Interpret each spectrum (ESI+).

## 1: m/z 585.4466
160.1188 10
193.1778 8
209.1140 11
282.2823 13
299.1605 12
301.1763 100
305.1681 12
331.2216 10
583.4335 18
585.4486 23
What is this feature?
Best ion formula, uncertain: C37H61O5+. This scan alone may not settle the call. Much of the strong signal is not assigned to this ion. It comes off at 11.1 min.

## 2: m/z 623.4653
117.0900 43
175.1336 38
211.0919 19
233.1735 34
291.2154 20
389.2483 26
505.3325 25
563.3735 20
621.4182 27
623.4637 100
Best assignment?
Best ion formula, uncertain: C38H64NaO5+. Another ion of the same compound would help confirm this. It comes off at 11.1 min.

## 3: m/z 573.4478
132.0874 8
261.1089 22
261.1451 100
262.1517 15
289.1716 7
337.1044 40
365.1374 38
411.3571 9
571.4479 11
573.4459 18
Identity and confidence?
Ion formula C36H61O5+; adduct and structure open. This scan alone may not settle the call. Much of the strong signal is not assigned to this ion. It comes off at 11.1 min.

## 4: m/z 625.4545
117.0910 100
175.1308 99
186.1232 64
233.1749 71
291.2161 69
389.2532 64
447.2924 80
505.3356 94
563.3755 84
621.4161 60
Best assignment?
Fragments with one fitting formula: 117.0910 C6H13O2+. No formula scored well. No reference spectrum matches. It comes off at 11.2 min.

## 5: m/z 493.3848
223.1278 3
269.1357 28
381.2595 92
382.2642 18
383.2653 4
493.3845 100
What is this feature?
C28H54NaO5+; most likely C28H54O5 as [M+Na]+. No structure assigned. Confidence 0.84. It comes off at 11.2 min.
Peak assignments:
- m/z 269.1357 C12H22NaO5+
- m/z 381.2595 C20H38NaO5+ (loss of C8H16)
- m/z 493.3845 C28H54NaO5+ (precursor)
Possible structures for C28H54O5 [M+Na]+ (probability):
- 2-ethylhexyl 6-[6-(2-ethylhexoxy)-6-oxohexoxy]hexanoate, CCCCC(CC)COC(=O)CCCCCOCCCCCC(=O)OCC(CC)CCCC 21%
- CCCCC(CC)COC(=O)CC(OCC(CC)CCCC)C(=O)OCC(CC)CCCC (in silico) 3%
- other 76%

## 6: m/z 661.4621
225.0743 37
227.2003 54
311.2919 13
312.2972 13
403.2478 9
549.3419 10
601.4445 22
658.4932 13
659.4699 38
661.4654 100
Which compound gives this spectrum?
Best ion formula, uncertain: C37H66NaO8+. Confidence 0.57. It comes off at 11.2 min.
Peak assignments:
- m/z 225.0743 C11H13O5+
- m/z 227.2003 C14H27O2+
- m/z 311.2919 C20H39O2+
- m/z 661.4654 C37H66NaO8+ (precursor)
Possible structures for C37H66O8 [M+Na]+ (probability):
- Bullatalicin, CCCCCCCCCCC(O)C1CCC(C(O)CCC(O)C2CCC(CCCCCCCC(O)CC3=CC(C)OC3=O)O2)O1 13%
- other 87%

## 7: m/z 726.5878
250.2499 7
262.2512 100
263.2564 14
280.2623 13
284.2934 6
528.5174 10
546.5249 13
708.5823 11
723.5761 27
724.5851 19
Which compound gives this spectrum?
C42H80NO8+; most likely C42H79NO8 as [M+H]+. No structure assigned. Class: Sphingolipids. Confidence 0.87. It comes off at 11.2 min.
Peak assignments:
- m/z 262.2512 C18H32N+
- m/z 280.2623 C18H34NO+
- m/z 284.2934 C18H38NO+
- m/z 546.5249 C36H68NO2+ (loss of C6H12O6)

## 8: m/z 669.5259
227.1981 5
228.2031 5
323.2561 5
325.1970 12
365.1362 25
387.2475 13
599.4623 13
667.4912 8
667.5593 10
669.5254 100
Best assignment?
No formula scored well. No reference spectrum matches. It comes off at 11.3 min.

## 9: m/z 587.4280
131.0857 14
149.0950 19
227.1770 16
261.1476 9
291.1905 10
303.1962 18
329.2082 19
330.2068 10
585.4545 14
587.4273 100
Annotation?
Fragments with one fitting formula: 131.0857 C10H11+. No formula scored well. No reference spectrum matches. It comes off at 11.3 min.

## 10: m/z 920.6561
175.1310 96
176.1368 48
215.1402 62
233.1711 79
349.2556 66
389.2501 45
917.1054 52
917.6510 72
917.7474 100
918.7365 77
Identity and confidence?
Best ion formula, uncertain: C49H95NO12P+. It comes off at 11.3 min.

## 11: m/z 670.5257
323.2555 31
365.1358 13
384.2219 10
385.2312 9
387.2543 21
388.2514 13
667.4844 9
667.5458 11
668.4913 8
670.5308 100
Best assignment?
No formula scored well. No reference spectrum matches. It comes off at 11.4 min.

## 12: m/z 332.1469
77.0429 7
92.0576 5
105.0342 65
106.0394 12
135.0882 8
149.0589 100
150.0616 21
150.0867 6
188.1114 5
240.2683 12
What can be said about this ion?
Ion formula C18H22NO5+; adduct and structure open. This scan alone may not settle the call. It comes off at 11.4 min.

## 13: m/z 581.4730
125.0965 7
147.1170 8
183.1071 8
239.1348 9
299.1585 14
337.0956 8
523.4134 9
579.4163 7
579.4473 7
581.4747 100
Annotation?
Ion formula C33H66NaO6+; adduct and structure open. Another ion of the same compound would help confirm this. It comes off at 11.4 min.

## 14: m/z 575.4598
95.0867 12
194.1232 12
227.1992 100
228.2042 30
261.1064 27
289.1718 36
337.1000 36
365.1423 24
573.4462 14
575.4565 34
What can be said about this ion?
No formula scored well. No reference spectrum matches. It comes off at 11.4 min.

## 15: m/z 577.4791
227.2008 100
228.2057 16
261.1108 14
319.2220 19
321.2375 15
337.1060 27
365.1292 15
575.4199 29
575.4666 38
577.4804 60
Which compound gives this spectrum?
Ranked ion formulas (unconfirmed): C36H65O5+ (score 0.10, explains 29%). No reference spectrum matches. It comes off at 11.5 min.

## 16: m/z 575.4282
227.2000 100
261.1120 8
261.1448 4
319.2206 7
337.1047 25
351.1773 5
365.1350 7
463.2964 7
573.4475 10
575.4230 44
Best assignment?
Best ion formula, uncertain: C35H59O6+. Confidence 0.54. It comes off at 11.5 min.
Peak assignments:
- m/z 227.2000 C14H27O2+
- m/z 261.1120 C15H17O4+
- m/z 575.4230 C35H59O6+ (precursor)
Possible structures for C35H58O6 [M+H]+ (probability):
- alpha-Spinasterol glucoside, CCC(C=CC(C)C1CCC2C3=CCC4CC(OC5OC(CO)C(O)C(O)C5O)CCC4(C)C3CCC21C)C(C)C 5%
- Stigmasterol glucoside, CCC(C=CC(C)C1CCC2C3CC=C4CC(OC5OC(CO)C(O)C(O)C5O)CCC4(C)C3CCC12C)C(C)C 4%
- Clerosterol glucoside, C=C(C)C(CC)CCC(C)C1CCC2C3CC=C4CC(OC5OC(CO)C(O)C(O)C5O)CCC4(C)C3CCC12C 4%
- other 87%

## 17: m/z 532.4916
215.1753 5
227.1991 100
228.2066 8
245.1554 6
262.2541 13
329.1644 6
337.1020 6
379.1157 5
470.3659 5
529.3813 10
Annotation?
C31H66NO5+; most likely C31H62O5 as [M+NH4]+. No structure assigned. Class: Fatty Acyls. This scan alone may not settle the call. Confidence 0.88. It comes off at 11.7 min.
Peak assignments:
- m/z 227.1991 C14H27O2+
Possible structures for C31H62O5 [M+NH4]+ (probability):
- 2-[2-(2-tridecoxyethoxy)ethoxy]ethyl dodecanoate, CCCCCCCCCCCCCOCCOCCOCCOC(=O)CCCCCCCCCCC 28%
- other 72%

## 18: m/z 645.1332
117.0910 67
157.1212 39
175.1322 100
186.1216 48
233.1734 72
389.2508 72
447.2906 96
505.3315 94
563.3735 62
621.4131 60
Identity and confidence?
Fragments with one fitting formula: 117.0910 C6H13O2+. No formula scored well. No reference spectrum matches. It comes off at 11.7 min.

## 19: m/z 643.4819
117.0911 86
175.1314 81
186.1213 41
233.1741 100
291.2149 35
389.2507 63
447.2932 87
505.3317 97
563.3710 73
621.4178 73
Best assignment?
Fragments with one fitting formula: 117.0911 C6H13O2+. No formula scored well. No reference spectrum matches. It comes off at 11.7 min.

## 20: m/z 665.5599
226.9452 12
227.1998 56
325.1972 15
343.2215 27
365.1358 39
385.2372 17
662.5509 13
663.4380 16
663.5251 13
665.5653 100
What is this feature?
Best ion formula, uncertain: C41H75O6+. The selected precursor is its M+2 isotope peak. It comes off at 11.7 min.

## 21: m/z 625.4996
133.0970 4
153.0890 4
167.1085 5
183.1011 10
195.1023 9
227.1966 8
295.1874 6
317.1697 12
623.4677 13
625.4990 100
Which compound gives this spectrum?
Best ion formula, uncertain: C35H70NaO7+. Another ion of the same compound would help confirm this. It comes off at 11.7 min.

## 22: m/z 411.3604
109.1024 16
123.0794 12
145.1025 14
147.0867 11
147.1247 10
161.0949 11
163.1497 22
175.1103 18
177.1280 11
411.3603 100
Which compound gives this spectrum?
Best ion formula, uncertain: C29H47O+. It comes off at 11.7 min.

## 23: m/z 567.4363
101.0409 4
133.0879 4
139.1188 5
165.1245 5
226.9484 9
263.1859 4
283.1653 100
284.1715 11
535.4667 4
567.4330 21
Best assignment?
Best ion formula, uncertain: C37H59O4+. This scan alone may not settle the call. Much of the strong signal is not assigned to this ion. It comes off at 11.7 min.

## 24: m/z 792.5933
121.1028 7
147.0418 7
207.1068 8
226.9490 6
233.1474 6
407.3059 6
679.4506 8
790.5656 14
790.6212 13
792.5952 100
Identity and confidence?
Best ion formula, uncertain: C44H83NNaO9+. Another ion of the same compound would help confirm this. It comes off at 11.8 min.

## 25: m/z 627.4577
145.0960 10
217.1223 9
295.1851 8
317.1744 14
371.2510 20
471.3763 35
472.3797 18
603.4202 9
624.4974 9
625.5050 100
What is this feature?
Fragments with one fitting formula: 145.0960 C6H13N2O2+. No formula scored well. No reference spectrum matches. It comes off at 11.8 min.

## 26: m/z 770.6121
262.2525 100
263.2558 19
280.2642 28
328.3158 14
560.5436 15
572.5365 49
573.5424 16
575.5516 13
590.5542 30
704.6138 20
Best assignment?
[M+H]+ of HexCer 38:2;O3, C44H83NO9. It comes off at 11.9 min.

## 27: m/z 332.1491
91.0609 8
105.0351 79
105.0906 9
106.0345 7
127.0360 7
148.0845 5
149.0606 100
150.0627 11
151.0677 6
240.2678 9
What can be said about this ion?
Ion formula C18H22NO5+; adduct and structure open. This scan alone may not settle the call. It comes off at 11.9 min.

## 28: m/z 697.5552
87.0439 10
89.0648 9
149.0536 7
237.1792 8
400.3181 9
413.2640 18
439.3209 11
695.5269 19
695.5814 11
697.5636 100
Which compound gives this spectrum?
Fragments with one fitting formula: 87.0439 C4H7O2+. No formula scored well. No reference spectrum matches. It comes off at 12.2 min.

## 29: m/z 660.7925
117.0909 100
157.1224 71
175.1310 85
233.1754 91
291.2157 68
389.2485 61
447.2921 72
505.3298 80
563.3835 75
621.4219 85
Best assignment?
Fragments with one fitting formula: 157.1224 C9H17O2+, 117.0909 C6H13O2+. No formula scored well. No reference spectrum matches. It comes off at 12.3 min.

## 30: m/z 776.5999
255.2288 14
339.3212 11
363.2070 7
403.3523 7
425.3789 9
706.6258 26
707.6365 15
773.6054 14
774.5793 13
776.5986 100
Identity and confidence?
Best ion formula, uncertain: C44H83NNaO8+. Another ion of the same compound would help confirm this. It comes off at 12.5 min.

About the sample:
Organism or sample type: Homo sapiens
Acquired on: maXis
Study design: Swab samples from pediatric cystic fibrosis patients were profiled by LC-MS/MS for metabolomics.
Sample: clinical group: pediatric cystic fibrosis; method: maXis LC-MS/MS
Dataset: Pediatric CF samples
Repository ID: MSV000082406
